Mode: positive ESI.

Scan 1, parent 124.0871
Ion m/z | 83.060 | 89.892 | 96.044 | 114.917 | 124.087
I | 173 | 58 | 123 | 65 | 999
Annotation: Ion formula C6H10N3+; adduct and structure open. RT 287 s.

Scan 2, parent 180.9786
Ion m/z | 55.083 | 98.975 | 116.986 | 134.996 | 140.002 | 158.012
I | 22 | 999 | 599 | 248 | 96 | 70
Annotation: Reads as inorganic or metal-containing ion. RT 287 s.

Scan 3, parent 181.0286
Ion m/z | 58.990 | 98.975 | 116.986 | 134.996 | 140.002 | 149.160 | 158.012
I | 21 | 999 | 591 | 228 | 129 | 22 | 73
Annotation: Reads as calcium adduct ion (CaC6H9N2O2+). RT 288 s.

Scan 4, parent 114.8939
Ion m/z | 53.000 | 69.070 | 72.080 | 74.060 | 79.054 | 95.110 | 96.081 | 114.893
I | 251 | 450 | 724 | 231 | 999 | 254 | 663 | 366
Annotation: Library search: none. Formula: undetermined. RT 291 s.

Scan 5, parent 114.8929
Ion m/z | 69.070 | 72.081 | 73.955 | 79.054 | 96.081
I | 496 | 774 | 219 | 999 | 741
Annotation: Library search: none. Formula: undetermined. RT 292 s.

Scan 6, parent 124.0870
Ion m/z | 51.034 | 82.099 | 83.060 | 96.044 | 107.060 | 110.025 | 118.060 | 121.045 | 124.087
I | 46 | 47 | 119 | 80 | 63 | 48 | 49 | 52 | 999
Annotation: Ion formula C6H10N3+; adduct and structure open. RT 292 s.

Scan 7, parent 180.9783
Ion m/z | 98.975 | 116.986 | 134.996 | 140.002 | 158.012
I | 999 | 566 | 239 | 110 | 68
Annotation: Reads as inorganic or metal-containing ion. RT 292 s.

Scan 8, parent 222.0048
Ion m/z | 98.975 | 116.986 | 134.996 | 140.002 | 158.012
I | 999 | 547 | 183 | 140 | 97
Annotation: Reads as calcium adduct ion (CaC6H9NO4Na+). RT 292 s.

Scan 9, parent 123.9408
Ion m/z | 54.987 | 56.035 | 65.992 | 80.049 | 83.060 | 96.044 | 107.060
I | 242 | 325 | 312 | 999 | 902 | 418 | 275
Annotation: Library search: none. Formula: undetermined. RT 296 s.

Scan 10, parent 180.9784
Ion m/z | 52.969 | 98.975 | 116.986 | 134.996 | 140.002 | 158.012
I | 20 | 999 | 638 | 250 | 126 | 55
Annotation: Reads as inorganic or metal-containing ion. RT 297 s.

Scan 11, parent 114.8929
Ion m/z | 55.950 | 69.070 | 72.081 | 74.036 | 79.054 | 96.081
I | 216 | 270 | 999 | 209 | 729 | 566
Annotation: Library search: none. Formula: undetermined. RT 297 s.

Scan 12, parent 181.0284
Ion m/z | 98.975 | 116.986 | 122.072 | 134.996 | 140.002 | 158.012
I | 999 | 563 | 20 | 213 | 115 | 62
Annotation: Reads as calcium adduct ion (CaC6H9N2O2+). RT 298 s.

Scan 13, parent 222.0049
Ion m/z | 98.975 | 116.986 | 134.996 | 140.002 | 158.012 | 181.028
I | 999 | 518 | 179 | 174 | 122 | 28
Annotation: Reads as calcium adduct ion (CaC6H9NO4Na+). RT 301 s.

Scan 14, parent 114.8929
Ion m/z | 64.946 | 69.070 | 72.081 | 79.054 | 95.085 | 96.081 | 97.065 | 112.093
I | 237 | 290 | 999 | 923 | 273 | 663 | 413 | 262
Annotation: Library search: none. Formula: undetermined. RT 302 s.

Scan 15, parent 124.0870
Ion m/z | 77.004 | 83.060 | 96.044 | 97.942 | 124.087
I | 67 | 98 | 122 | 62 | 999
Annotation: Best ion formula, uncertain: C6H10N3+. RT 303 s.

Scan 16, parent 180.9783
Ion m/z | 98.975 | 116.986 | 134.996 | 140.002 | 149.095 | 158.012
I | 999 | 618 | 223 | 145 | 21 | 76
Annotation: Reads as inorganic or metal-containing ion. RT 303 s.

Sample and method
MS platform: Thermo Fusion
Material: metabolite standards
Run type: standard
Method: positive ion mode
Study: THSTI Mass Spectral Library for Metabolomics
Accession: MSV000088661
